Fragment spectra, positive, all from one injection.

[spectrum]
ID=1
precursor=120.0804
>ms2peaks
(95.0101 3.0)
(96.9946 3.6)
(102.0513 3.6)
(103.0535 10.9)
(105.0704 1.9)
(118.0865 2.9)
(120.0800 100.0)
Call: Ion formula C8H10N+; adduct and structure open. A better scan would help confirm this. Elutes at 34 s.

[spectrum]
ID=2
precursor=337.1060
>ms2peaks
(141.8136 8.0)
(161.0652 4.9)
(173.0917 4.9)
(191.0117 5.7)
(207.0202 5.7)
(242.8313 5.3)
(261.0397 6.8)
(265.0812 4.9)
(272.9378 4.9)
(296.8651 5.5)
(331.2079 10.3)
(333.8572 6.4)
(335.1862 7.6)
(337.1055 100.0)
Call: Ion formula C18H18NaO5+; adduct and structure open. Another ion of the same compound would help confirm this. Elutes at 36 s.

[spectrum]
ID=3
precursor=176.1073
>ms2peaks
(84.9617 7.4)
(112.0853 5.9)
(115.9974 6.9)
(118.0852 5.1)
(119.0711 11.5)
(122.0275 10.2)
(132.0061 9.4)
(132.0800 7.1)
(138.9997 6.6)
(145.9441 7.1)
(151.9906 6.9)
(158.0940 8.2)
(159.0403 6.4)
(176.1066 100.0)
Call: Ion formula probably C11H14NO+. Elutes at 40 s.

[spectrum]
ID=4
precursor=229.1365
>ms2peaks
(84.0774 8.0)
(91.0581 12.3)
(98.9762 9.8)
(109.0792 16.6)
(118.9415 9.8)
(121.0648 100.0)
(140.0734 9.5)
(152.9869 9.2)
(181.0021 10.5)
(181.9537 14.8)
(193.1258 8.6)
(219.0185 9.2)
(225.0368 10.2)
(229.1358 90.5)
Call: Tentative formulas, best first: C11H21N2OS+ (score 0.09, explains 32%). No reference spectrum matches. Elutes at 45 s.

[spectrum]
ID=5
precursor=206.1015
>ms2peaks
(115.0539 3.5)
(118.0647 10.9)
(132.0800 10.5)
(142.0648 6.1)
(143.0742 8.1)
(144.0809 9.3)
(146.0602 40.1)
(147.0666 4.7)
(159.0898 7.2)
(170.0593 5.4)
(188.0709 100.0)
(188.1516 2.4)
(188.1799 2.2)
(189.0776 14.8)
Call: Small ions: 144.0809 C10H10N+. No confident formula. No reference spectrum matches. Elutes at 56 s.

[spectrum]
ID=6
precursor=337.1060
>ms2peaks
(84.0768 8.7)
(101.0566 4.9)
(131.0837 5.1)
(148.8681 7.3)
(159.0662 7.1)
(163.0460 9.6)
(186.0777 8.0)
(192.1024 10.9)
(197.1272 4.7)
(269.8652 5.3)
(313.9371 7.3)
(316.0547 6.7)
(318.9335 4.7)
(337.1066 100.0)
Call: Ion formula probably C18H18NaO5+. Another ion of the same compound would help confirm this. Elutes at 68 s.

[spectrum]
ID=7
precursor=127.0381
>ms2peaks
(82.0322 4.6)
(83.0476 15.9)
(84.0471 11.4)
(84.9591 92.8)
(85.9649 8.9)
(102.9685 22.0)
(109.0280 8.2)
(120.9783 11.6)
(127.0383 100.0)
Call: Reads as inorganic or metal-containing ion. Elutes at 76 s.

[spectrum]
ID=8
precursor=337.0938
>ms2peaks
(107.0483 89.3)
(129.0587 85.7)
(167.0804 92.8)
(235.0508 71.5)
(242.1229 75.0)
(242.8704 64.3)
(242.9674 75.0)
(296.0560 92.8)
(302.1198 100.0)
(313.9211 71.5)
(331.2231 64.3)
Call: Ion formula probably C16H18ClN2O4+. A better scan would help confirm this. Elutes at 87 s.

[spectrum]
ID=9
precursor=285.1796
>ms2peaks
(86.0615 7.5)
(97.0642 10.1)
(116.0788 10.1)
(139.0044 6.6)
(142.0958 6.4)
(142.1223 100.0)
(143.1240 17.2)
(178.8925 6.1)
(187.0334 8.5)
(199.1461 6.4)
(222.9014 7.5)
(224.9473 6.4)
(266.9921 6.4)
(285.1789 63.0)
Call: Likely formula C14H24N2O4 ([M+H]+, ion C14H25N2O4+). A better scan would help confirm this. Elutes at 96 s.
Peaks: m/z 97.0642 C6H9O+; m/z 142.1223 C8H16NO+; m/z 285.1789 precursor

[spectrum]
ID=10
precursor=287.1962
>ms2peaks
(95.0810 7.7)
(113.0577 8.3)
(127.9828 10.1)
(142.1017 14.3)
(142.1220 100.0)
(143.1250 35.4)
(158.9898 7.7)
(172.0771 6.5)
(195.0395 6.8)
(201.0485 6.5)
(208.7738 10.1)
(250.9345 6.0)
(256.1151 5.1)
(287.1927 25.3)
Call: Likely formula C14H26N2O4 ([M+H]+, ion C14H27N2O4+). A better scan would help confirm this. Elutes at 102 s.
Peaks: m/z 142.1220 C8H16NO+

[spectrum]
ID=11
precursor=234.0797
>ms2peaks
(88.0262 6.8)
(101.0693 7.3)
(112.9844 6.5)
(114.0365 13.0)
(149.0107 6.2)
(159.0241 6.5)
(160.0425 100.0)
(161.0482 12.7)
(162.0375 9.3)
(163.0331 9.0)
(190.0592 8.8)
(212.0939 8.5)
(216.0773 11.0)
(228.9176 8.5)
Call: Likely formula C9H15NO4S ([M+H]+, ion C9H16NO4S+). A better scan would help confirm this. Elutes at 102 s.
Candidates for C9H15NO4S [M+H]+, with the chance of each: 19% CC(C(=O)O)C1NC(C(=O)O)C(C)(C)S1 (in silico); 81% none of these
Peaks: m/z 114.0365 C5H8NS+; m/z 160.0425 C6H10NO2S+ loss of C3H6O2; m/z 162.0375 C9H8NS+ loss of H8O4

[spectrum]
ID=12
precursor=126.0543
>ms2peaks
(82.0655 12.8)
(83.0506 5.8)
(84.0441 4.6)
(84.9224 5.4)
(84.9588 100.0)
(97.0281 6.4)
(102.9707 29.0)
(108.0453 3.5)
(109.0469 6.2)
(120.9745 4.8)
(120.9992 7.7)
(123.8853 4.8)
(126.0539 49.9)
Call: Likely formula C6H7NO2 ([M+H]+, ion C6H8NO2+). Some main peaks are unassigned, so the spectrum may be mixed. Elutes at 118 s.

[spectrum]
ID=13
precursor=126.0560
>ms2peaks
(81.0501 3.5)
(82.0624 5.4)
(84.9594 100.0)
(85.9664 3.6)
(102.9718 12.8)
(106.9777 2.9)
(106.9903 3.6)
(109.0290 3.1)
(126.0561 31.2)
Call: Ion formula C6H8NO2+; adduct and structure open. A better scan would help confirm this. Some main peaks are unassigned, so the spectrum may be mixed. Elutes at 119 s.

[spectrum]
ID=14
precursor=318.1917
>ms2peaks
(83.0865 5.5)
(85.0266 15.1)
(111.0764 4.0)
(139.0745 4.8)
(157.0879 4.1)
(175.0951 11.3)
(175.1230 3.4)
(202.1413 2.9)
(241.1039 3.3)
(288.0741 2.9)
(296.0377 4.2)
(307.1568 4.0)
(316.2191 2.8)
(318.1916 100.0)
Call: Likely formula C15H27NO6 ([M+H]+, ion C15H28NO6+). Elutes at 128 s.

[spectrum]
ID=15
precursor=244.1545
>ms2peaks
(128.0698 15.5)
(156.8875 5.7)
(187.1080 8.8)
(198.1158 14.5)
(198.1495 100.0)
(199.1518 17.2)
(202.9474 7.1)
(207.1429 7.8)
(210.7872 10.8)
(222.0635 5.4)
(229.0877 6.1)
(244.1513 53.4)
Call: Neutral losses: CH2O2 to 198.1495. Tentative formulas, best first: C12H22NO4+ (score 0.72, explains 34%). The first would be C12H21NO4 as [M+H]+. If C12H22NO4+: fragment formulas: 198.1495 C11H20NO2+, 128.0698 C6H10NO2+. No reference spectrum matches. Elutes at 128 s.

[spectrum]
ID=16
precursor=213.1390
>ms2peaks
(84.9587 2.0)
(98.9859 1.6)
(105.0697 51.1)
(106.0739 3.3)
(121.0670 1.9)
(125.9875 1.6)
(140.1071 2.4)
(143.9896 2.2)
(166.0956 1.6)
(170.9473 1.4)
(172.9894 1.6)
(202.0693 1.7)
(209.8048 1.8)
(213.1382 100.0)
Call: Ion formula C14H17N2+; adduct and structure open. A better scan would help confirm this. Elutes at 132 s.
Candidates for C14H17N2 [M]+, with the chance of each: 13% 4-methyl-1-[(3-methylphenyl)methyl]pyridin-1-ium-2-amine, Cc1cccc(C[n+]2ccc(C)cc2N)c1; 12% 3-methyl-1-[(3-methylphenyl)methyl]pyridin-1-ium-2-amine, Cc1cccc(C[n+]2cccc(C)c2N)c1; 8% 5-methyl-1-[(3-methylphenyl)methyl]pyridin-1-ium-2-amine, Cc1cccc(C[n+]2cc(C)ccc2N)c1; 67% none of these
Peaks: m/z 105.0697 C8H9+; m/z 213.1382 precursor

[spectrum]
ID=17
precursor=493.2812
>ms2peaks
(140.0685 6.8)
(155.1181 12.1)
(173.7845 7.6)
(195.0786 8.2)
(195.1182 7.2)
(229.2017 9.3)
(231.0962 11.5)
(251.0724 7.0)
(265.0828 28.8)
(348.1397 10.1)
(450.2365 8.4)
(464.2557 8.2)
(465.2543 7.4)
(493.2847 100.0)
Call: Ion formula C28H37N4O4+; adduct and structure open. A better scan would help confirm this. Elutes at 145 s.

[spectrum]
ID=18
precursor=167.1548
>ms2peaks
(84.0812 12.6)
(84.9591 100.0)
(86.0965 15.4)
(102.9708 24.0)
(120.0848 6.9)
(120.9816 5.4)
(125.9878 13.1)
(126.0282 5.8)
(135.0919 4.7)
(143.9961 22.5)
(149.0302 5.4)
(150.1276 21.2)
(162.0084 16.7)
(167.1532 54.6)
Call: Ion formula C10H19N2+; adduct and structure open. A better scan would help confirm this. Some main peaks are unassigned, so the spectrum may be mixed. Elutes at 147 s.

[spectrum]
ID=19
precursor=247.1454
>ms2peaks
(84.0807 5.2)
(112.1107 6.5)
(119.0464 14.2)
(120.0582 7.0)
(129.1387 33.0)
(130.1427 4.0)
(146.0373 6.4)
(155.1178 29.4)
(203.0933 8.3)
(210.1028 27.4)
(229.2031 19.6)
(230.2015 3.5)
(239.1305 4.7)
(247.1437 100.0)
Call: Ion formula probably C14H19N2O2+. A better scan would help confirm this. Elutes at 149 s.

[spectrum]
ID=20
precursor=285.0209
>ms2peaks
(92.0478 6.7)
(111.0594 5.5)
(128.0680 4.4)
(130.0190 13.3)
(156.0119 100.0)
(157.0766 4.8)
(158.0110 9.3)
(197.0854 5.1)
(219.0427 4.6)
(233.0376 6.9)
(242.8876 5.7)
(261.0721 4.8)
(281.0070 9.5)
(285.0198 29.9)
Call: Tentatively Sulfaclozine, Nc1ccc(S(=O)(=O)Nc2cncc(Cl)n2)cc1 (C10H9ClN4O2S, [M+H]+). Elutes at 151 s.
Candidates for C10H9ClN4O2S [M+H]+, with the chance of each: 58% Sulfaclozine, Nc1ccc(S(=O)(=O)Nc2cncc(Cl)n2)cc1; 35% Sulfachloropyridazine, Nc1ccc(S(=O)(=O)Nc2ccc(Cl)nn2)cc1; 3% sulfachlorpyrazine, Nc1ccc(S(=O)(=O)Nc2cnc(Cl)cn2)cc1; 4% none of these
Peaks: m/z 156.0119 C6H6NO2S+; m/z 158.0110 C5H5ClN3O+; m/z 219.0427 C10H8ClN4+ loss of H2O2S; m/z 285.0198 precursor

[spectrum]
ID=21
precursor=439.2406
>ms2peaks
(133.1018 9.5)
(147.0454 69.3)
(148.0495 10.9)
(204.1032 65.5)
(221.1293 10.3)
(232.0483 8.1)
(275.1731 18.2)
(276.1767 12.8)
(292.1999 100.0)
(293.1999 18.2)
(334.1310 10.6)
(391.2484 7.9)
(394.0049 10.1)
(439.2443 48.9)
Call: Small ions: 133.1018 C10H13+. No confident formula. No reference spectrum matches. Elutes at 161 s.

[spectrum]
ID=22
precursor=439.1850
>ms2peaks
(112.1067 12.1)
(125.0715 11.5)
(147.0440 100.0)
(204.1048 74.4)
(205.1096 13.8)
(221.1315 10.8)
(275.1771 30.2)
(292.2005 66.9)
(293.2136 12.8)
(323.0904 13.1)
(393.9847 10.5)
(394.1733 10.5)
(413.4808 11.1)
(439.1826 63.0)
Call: Ion formula probably C24H27N2O6+. A better scan would help confirm this. Elutes at 164 s.

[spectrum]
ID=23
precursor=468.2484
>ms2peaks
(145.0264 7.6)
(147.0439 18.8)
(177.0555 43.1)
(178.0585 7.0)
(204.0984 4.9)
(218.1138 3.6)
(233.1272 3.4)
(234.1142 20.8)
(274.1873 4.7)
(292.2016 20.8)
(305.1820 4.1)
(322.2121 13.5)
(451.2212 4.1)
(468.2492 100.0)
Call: [M+H]+ of C26H33N3O5; a weak lead is COc1cc(C=CC(=O)NCCCCNCCCNC(=O)C=Cc2ccc(O)cc2)ccc1O or something close to it. Elutes at 171 s.
Candidates for C26H33N3O5 [M+H]+, with the chance of each: 4% COc1cc(C=CC(=O)NCCCCNCCCNC(=O)C=Cc2ccc(O)cc2)ccc1O; 4% COc1cc(C=CC(=O)NCCCN(CCCCN)C(=O)C=Cc2ccc(O)cc2)ccc1O; 3% COc1cc(C=CC(=O)NCCCNCCCCNC(=O)C=Cc2ccc(O)cc2)ccc1O; 3% COc1cc(C=CC(=O)N(CCCCN)CCCNC(=O)C=Cc2ccc(O)cc2)ccc1O; 86% none of these
Peaks: m/z 147.0439 C9H7O2+; m/z 177.0555 C10H9O3+; m/z 204.0984 C7H14N3O4+; m/z 218.1138 C8H16N3O4+; m/z 233.1272 C13H17N2O2+; m/z 234.1142 C13H16NO3+; m/z 292.2016 C16H26N3O2+; m/z 322.2121 C17H28N3O3+; m/z 451.2212 C26H31N2O5+ loss of NH3; m/z 468.2492 precursor

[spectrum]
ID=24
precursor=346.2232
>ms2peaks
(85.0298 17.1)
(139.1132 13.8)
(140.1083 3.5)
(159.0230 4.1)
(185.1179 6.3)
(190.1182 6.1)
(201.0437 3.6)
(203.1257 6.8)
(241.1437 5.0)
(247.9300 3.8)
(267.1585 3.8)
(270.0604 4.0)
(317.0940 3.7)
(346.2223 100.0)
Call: Ion formula probably C17H32NO6+. A better scan would help confirm this. Elutes at 175 s.

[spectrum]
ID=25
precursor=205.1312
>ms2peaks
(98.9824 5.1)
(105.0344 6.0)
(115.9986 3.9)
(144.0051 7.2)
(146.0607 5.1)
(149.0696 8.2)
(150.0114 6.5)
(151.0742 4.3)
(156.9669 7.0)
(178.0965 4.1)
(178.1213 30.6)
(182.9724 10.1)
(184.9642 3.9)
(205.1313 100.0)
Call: Ion formula C10H18N2NaO+; adduct and structure open. A better scan would help confirm this. Elutes at 182 s.

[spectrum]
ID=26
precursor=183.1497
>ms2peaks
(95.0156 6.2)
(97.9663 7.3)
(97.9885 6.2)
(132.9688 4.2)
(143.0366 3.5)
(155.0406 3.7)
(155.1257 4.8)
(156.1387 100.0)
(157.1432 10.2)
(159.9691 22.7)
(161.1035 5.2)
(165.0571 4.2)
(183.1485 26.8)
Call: Likely formula C10H18N2O ([M+H]+, ion C10H19N2O+). A better scan would help confirm this. Elutes at 182 s.
Peaks: m/z 156.1387 C9H18NO+ loss of HCN; m/z 183.1485 precursor

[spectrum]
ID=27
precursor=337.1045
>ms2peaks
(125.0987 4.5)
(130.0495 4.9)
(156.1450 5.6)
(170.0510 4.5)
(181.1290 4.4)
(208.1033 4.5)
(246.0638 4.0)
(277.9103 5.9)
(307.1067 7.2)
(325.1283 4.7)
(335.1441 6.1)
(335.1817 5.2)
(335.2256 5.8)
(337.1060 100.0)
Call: Ion formula probably C18H18NaO5+. Another ion of the same compound would help confirm this. Elutes at 197 s.

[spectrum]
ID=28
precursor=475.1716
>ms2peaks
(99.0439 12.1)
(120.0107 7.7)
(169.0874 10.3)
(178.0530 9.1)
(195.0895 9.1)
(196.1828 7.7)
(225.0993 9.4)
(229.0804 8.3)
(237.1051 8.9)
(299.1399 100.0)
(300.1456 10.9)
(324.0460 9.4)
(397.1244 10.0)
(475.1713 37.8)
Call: Neutral losses: C6H6 to 397.1244, C6H8O6 to 299.1399. No confident formula. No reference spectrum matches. Elutes at 202 s.

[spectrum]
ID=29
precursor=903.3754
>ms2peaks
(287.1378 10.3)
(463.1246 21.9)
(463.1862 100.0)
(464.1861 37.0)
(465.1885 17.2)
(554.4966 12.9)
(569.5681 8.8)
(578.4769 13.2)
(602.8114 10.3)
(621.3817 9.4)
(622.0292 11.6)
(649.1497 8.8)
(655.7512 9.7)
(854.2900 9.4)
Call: [2M+Na]+ of C24H28N2O6, probably Diferuloyl putrescine, COc1cc(C=CC(=O)NCCCCNC(=O)C=Cc2ccc(O)c(OC)c2)ccc1O. Likely class: Cinnamic acids and derivatives. Another ion of the same compound would help confirm this. Elutes at 208 s.

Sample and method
Sample origin: Homo sapiens
Acquired on: impact
Time: day 0
Material: feces
Method: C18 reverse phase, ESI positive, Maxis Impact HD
Clinical group: healthy
Extract: ethanol-water (9:1)
Study: Malawi Legume Study
